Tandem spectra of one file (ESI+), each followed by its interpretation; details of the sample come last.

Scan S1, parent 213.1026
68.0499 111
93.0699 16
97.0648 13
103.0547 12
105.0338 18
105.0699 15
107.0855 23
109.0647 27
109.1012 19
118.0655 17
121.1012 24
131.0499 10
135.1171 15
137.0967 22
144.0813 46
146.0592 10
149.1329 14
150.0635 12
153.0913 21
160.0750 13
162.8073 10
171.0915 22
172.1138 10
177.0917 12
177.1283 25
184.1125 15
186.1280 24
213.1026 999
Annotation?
Best ion formula, uncertain: C13H13N2O+. Estimated probability 0.84. RT = 274 s.
Annotated peaks: 213.1026 precursor; 171.0915 C11H11N2+ (C2H2O lost); 144.0813 C10H10N+ (C3H3NO lost); 131.0499 C9H7O+ (C4H6N2 lost); 118.0655 C8H8N+ (C5H5NO lost); 109.0647 C7H9O+ (C6H4N2 lost); 105.0699 C8H9+ (C5H4N2O lost); 105.0338 C7H5O+ (C6H8N2 lost); 103.0547 C8H7+ (C5H6N2O lost); 97.0648 C6H9O+ (C7H4N2 lost); 93.0699 C7H9+ (C6H4N2O lost); 68.0499 C4H6N+ (C9H7NO lost)

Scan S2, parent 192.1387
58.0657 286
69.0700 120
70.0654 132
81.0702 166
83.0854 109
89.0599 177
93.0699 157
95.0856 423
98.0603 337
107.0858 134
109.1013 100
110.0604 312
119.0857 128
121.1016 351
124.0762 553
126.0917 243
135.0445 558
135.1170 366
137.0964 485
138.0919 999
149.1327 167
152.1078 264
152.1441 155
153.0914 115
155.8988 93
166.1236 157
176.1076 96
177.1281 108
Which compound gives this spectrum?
Likely formula C12H17NO ([M+H]+, ion C12H18NO+). A better scan would help confirm this. Estimated probability 0.86. RT = 252 s.
Annotated peaks: 176.1076 C11H14NO+ (CH4 lost); 166.1236 C10H16NO+ (C2H2 lost); 152.1078 C9H14NO+ (C3H4 lost); 149.1327 C11H17+ (HNCO lost); 138.0919 C8H12NO+ (C4H6 lost); 137.0964 C9H13O+ (C3H5N lost); 135.1170 C10H15+ (C2H3NO lost); 126.0917 C7H12NO+ (C5H6 lost); 124.0762 C7H10NO+ (C5H8 lost); 121.1016 C9H13+ (C3H5NO lost); 119.0857 C9H11+ (C3H7NO lost); 110.0604 C6H8NO+ (C6H10 lost); 109.1013 C8H13+ (C4H5NO lost); 107.0858 C8H11+ (C4H7NO lost); 98.0603 C5H8NO+ (C7H10 lost); 95.0856 C7H11+ (C5H7NO lost); 93.0699 C7H9+ (C5H9NO lost); 83.0854 C6H11+ (C6H7NO lost); 81.0702 C6H9+ (C6H9NO lost); 70.0654 C4H8N+ (C8H10O lost); 69.0700 C5H9+ (C7H9NO lost); 58.0657 C3H8N+ (C9H10O lost)

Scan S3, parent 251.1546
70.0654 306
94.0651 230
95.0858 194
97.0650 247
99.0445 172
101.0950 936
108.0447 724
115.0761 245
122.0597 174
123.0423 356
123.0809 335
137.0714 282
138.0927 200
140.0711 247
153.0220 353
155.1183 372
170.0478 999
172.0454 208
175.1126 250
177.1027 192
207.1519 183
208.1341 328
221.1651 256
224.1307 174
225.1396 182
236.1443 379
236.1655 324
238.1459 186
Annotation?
Best ion formula, uncertain: C17H19N2+. A better scan would help confirm this. Much of the strong signal is not assigned to this ion. RT = 219 s

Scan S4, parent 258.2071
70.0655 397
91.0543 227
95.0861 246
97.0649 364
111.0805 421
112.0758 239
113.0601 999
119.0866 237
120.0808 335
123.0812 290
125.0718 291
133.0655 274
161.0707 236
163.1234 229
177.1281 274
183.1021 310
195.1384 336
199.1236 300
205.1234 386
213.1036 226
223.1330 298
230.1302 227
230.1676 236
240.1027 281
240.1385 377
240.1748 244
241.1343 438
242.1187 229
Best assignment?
Best ion formula, uncertain: C14H28NO3+. RT = 220 s

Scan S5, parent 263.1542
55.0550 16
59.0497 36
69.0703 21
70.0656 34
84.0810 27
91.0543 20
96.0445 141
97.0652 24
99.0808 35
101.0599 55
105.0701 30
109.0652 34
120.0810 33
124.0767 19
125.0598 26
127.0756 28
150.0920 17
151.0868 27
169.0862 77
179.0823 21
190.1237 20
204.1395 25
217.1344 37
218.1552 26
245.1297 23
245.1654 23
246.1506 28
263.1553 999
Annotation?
By mass alone: 127.0756 C7H11O2+, 105.0701 C8H9+, 101.0599 C5H9O2+, 99.0808 C6H11O+, 97.0652 C6H9O+, 91.0543 C7H7+, 84.0810 C5H10N+, 70.0656 C4H8N+, 69.0703 C5H9+, 59.0497 C3H7O+. Possible markers: 84.0810 (lysine or pipecolate immonium), 70.0656 (proline immonium). RT = 217 s

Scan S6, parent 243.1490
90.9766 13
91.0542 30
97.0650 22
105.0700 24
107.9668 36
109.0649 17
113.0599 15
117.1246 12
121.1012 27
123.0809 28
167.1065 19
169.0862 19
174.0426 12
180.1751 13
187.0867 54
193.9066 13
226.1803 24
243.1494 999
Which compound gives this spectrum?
Neutral losses: C4H8 to 187.0867. By mass alone: 123.0809 C8H11O+, 121.1012 C9H13+, 109.0649 C7H9O+, 105.0700 C8H9+, 97.0650 C6H9O+, 91.0542 C7H7+. Possible markers: 91.0542 (benzyl or tropylium). RT = 300 s

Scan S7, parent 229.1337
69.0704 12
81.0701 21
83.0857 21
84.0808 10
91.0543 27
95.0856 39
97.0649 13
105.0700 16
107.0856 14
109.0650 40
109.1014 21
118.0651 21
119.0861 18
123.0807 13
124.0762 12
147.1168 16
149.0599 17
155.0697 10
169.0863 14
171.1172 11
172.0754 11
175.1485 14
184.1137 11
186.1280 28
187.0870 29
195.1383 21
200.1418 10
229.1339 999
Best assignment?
Likely formula C14H16N2O ([M+H]+, ion C14H17N2O+). Estimated probability 0.70. RT = 275 s.
Annotated peaks: 229.1339 precursor; 187.0870 C11H11N2O+ (C3H6 lost); 186.1280 C13H16N+ (HNCO lost); 172.0754 C11H10NO+ (C3H7N lost); 171.1172 C13H15+ (CH2N2O lost); 147.1168 C11H15+ (C3H2N2O lost); 124.0762 C7H10NO+ (C7H7N lost); 123.0807 C8H11O+ (C6H6N2 lost); 119.0861 C9H11+ (C5H6N2O lost); 118.0651 C8H8N+ (C6H9NO lost); 109.1014 C8H13+ (C6H4N2O lost); 109.0650 C7H9O+ (C7H8N2 lost); 107.0856 C8H11+ (C6H6N2O lost); 105.0700 C8H9+ (C6H8N2O lost); 97.0649 C6H9O+ (C8H8N2 lost); 95.0856 C7H11+ (C7H6N2O lost); 91.0543 C7H7+ (C7H10N2O lost); 84.0808 C5H10N+ (C9H7NO lost); 83.0857 C6H11+ (C8H6N2O lost); 81.0701 C6H9+ (C8H8N2O lost); 69.0704 C5H9+ (C9H8N2O lost)

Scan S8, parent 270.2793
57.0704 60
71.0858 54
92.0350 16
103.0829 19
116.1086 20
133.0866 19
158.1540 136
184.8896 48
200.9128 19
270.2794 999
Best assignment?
The ion is C17H36NO+. A better scan would help confirm this. Estimated probability 0.93. RT = 428 s.
Annotated peaks: 270.2794 precursor; 158.1540 C9H20NO+ (C8H16 lost); 71.0858 C5H11+ (C12H25NO lost); 57.0704 C4H9+
Ranked candidates for C17H35NO [M+H]+: 7-methyl-N-octyloctanamide, CCCCCCCCNC(=O)CCCCCC(C)C (0.13); Capsi-amide, CC(=O)NCCCCCCCCCCCCC(C)C (0.04); N-Methyl hexadecanamide, CCCCCCCCCCCCCCCC(=O)NC (0.03); none of these (0.80)

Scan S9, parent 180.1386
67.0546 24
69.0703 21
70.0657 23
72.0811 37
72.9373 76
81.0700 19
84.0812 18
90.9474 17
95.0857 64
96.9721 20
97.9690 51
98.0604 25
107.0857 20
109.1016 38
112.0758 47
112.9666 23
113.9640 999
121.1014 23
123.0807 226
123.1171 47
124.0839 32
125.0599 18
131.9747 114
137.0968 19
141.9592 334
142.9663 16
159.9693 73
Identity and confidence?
Best ion formula, uncertain: C11H18NO+. Much of the strong signal is not assigned to this ion. RT = 237 s

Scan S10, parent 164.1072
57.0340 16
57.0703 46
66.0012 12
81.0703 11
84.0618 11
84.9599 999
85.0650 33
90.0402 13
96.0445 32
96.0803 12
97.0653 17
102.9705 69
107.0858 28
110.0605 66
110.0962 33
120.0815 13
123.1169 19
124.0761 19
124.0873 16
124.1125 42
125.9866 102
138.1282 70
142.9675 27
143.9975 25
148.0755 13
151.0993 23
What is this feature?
The ion is C10H14NO+. A better scan would help confirm this. Much of the strong signal is not assigned to this ion. RT = 231 s

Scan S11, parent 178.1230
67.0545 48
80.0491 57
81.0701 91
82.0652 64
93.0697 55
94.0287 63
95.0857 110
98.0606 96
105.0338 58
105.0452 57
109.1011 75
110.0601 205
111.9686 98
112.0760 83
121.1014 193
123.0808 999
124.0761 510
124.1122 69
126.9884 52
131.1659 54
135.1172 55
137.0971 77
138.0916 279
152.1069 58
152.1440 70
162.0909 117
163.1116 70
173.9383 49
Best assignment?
Likely formula C11H15NO ([M+H]+, ion C11H16NO+). Estimated probability 0.72. RT = 224 s.
Annotated peaks: 162.0909 C10H12NO+ (CH4 lost); 152.1069 C9H14NO+ (C2H2 lost); 138.0916 C8H12NO+ (C3H4 lost); 137.0971 C9H13O+ (C2H3N lost); 135.1172 C10H15+ (HNCO lost); 124.1122 C8H14N+ (C3H2O lost); 124.0761 C7H10NO+ (C4H6 lost); 123.0808 C8H11O+ (C3H5N lost); 121.1014 C9H13+ (C2H3NO lost); 112.0760 C6H10NO+ (C5H6 lost); 110.0601 C6H8NO+ (C5H8 lost); 109.1011 C8H13+ (C3H3NO lost); 105.0338 C7H5O+ (C4H11N lost); 98.0606 C5H8NO+ (C6H8 lost); 95.0857 C7H11+ (C4H5NO lost); 94.0287 C5H4NO+ (C6H12 lost); 93.0697 C7H9+ (C4H7NO lost); 82.0652 C5H8N+ (C6H8O lost); 81.0701 C6H9+ (C5H7NO lost); 80.0491 C5H6N+ (C6H10O lost); 67.0545 C5H7+ (C6H9NO lost)

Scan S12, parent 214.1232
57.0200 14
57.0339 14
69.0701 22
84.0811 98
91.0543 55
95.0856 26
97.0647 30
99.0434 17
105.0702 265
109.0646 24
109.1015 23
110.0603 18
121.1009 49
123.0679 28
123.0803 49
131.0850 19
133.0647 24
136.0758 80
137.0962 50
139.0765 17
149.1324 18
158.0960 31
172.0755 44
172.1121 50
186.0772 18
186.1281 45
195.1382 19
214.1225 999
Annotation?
Likely formula C14H15NO ([M+H]+, ion C14H16NO+). Estimated probability 0.83. RT = 269 s.
Annotated peaks: 214.1225 precursor; 186.1281 C13H16N+ (CO lost); 172.1121 C12H14N+ (C2H2O lost); 172.0755 C11H10NO+ (C3H6 lost); 158.0960 C11H12N+ (C3H4O lost); 137.0962 C9H13O+ (C5H3N lost); 136.0758 C8H10NO+ (C6H6 lost); 133.0647 C9H9O+ (C5H7N lost); 131.0850 C10H11+ (C4H5NO lost); 123.0803 C8H11O+ (C6H5N lost); 123.0679 C7H9NO+•; 121.1009 C9H13+ (C5H3NO lost); 110.0603 C6H8NO+ (C8H8 lost); 109.1015 C8H13+ (C6H3NO lost); 109.0646 C7H9O+ (C7H7N lost); 105.0702 C8H9+ (C6H7NO lost); 97.0647 C6H9O+ (C8H7N lost); 95.0856 C7H11+ (C7H5NO lost); 91.0543 C7H7+ (C7H9NO lost); 84.0811 C5H10N+ (C9H6O lost); 69.0701 C5H9+ (C9H7NO lost); 57.0339 C3H5O+ (C11H11N lost)

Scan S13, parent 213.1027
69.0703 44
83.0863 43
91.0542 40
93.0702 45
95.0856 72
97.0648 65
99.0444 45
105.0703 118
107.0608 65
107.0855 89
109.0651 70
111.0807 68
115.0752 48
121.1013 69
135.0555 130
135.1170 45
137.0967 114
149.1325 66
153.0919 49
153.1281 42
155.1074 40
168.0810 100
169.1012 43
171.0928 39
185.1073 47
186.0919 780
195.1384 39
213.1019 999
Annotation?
Likely formula C13H12N2O ([M+H]+, ion C13H13N2O+). Estimated probability 0.85. RT = 241 s.
Annotated peaks: 213.1019 precursor; 186.0919 C12H12NO+ (HCN lost); 185.1073 C12H13N2+ (CO lost); 171.0928 C11H11N2+ (C2H2O lost); 168.0810 C12H10N+ (CH3NO lost); 135.0555 C7H7N2O+ (C6H6 lost); 109.0651 C7H9O+ (C6H4N2 lost); 107.0608 C6H7N2+ (C7H6O lost); 105.0703 C8H9+ (C5H4N2O lost); 97.0648 C6H9O+ (C7H4N2 lost); 93.0702 C7H9+ (C6H4N2O lost); 91.0542 C7H7+ (C6H6N2O lost); 69.0703 C5H9+ (C8H4N2O lost)

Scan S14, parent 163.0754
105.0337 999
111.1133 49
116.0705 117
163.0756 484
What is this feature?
Likely formula C10H10O2 ([M+H]+, ion C10H11O2+). Estimated probability 0.90. RT = 408 s.
Annotated peaks: 163.0756 precursor; 105.0337 C7H5O+ (C3H6O lost)
Ranked candidates for C10H10O2 [M+H]+: Allyl benzoate, C=CCOC(=O)c1ccccc1 (0.25); Benzoylacetone, CC(=O)CC(=O)c1ccccc1 (0.09); none of these (0.66)

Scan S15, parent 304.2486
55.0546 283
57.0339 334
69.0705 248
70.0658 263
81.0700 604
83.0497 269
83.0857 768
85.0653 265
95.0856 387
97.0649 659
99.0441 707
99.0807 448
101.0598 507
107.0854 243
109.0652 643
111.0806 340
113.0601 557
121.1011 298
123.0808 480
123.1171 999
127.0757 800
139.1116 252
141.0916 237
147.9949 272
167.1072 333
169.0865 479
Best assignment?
Formula candidates: C16H34NO4+ (91% of fragment height). If C16H34NO4+: assigned ions: 167.1072 C10H15O2+, 141.0916 C8H13O2+, 139.1116 C9H15O+, 127.0757 C7H11O2+, 123.1171 C9H15+, 123.0808 C8H11O+, 121.1011 C9H13+, 113.0601 C6H9O2+, 111.0806 C7H11O+, 109.0652 C7H9O+, 107.0854 C8H11+, 101.0598 C5H9O2+, 99.0807 C6H11O+, 99.0441 C5H7O2+, 97.0649 C6H9O+, 95.0856 C7H11+, 85.0653 C5H9O+, 83.0857 C6H11+, 83.0497 C5H7O+, 81.0700 C6H9+, 69.0705 C5H9+, 57.0339 C3H5O+, 55.0546 C4H7+. RT = 256 s

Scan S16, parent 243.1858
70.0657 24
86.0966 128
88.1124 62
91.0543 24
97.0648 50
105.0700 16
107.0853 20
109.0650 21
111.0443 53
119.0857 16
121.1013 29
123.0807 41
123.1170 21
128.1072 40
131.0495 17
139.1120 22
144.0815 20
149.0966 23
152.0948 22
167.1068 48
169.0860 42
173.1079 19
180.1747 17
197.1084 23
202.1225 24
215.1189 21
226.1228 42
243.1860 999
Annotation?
By mass alone: 173.1079 C11H13N2+, 144.0815 C10H10N+, 123.1170 C9H15+, 121.1013 C9H13+, 119.0857 C9H11+, 107.0853 C8H11+, 105.0700 C8H9+, 91.0543 C7H7+, 86.0966 C5H12N+, 70.0657 C4H8N+. Possible markers: 91.0543 (benzyl or tropylium), 86.0966 (leucine or isoleucine immonium), 70.0657 (proline immonium). RT = 227 s

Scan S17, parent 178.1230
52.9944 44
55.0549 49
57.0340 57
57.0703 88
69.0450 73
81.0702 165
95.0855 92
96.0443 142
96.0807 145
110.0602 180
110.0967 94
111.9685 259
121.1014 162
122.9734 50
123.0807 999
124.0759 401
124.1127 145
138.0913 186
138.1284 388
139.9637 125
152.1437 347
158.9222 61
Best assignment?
Best ion formula, uncertain: C11H16NO+. Estimated probability 0.84. RT = 256 s.
Annotated peaks: 138.0913 C8H12NO+ (C3H4 lost); 124.1127 C8H14N+ (C3H2O lost); 124.0759 C7H10NO+ (C4H6 lost); 123.0807 C8H11O+ (C3H5N lost); 121.1014 C9H13+ (C2H3NO lost); 110.0967 C7H12N+ (C4H4O lost); 110.0602 C6H8NO+ (C5H8 lost); 96.0807 C6H10N+ (C5H6O lost); 96.0443 C5H6NO+ (C6H10 lost); 95.0855 C7H11+ (C4H5NO lost); 81.0702 C6H9+ (C5H7NO lost); 57.0703 C4H9+ (C7H7NO lost); 57.0340 C3H5O+ (C8H11N lost); 55.0549 C4H7+ (C7H9NO lost)

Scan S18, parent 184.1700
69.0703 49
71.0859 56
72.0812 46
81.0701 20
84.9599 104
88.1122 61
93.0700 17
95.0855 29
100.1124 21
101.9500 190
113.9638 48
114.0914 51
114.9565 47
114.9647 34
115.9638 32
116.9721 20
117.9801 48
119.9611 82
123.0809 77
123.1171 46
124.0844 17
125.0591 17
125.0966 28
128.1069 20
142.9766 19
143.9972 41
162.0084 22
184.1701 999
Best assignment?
Best ion formula, uncertain: C11H22NO+. The call may need more than this one scan. RT = 261 s

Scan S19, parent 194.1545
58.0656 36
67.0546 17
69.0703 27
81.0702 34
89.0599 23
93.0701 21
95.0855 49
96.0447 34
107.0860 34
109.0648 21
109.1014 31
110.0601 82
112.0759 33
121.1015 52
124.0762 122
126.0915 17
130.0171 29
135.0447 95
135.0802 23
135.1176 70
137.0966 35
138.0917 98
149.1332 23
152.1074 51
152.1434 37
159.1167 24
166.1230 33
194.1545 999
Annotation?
Likely formula C12H19NO ([M+H]+, ion C12H20NO+). Estimated probability 0.84. RT = 262 s.
Annotated peaks: 194.1545 precursor; 166.1230 C10H16NO+ (C2H4 lost); 159.1167 C12H15+ (H2O + NH3 lost); 152.1434 C10H18N+ (C2H2O lost); 152.1074 C9H14NO+ (C3H6 lost); 149.1332 C11H17+ (CH3NO lost); 138.0917 C8H12NO+ (C4H8 lost); 137.0966 C9H13O+ (C3H7N lost); 135.1176 C10H15+ (C2H5NO lost); 135.0802 C9H11O+ (C3H9N lost); 126.0915 C7H12NO+ (C5H8 lost); 124.0762 C7H10NO+ (C5H10 lost); 121.1015 C9H13+ (C3H7NO lost); 112.0759 C6H10NO+ (C6H10 lost); 110.0601 C6H8NO+ (C6H12 lost); 109.1014 C8H13+ (C4H7NO lost); 109.0648 C7H9O+ (C5H11N lost); 107.0860 C8H11+ (C4H9NO lost); 96.0447 C5H6NO+ (C7H14 lost); 95.0855 C7H11+ (C5H9NO lost); 93.0701 C7H9+ (C5H11NO lost); 81.0702 C6H9+ (C6H11NO lost); 69.0703 C5H9+ (C7H11NO lost); 67.0546 C5H7+ (C7H13NO lost); 58.0656 C3H8N+ (C9H12O lost)
Ranked candidates for C12H19NO [M+H]+: 1,10,10-trimethyl-3-azatricyclo[5.2.1.02,6]decan-4-one, CC1(C)C2CCC1(C)C1NC(=O)CC21 (0.14); none of these (0.86)

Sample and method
Species: Homo sapiens
Acquired on: Q Exactive
Study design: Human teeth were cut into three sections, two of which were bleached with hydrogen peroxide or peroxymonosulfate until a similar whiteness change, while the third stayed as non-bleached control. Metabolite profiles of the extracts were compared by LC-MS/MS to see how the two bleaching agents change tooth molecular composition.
Treatment: hydrogen peroxide bleaching
Method: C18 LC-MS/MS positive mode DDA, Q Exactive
Material: tooth crown (enamel and dentin)
Project: phase 3 300 human teeth samples
Keywords: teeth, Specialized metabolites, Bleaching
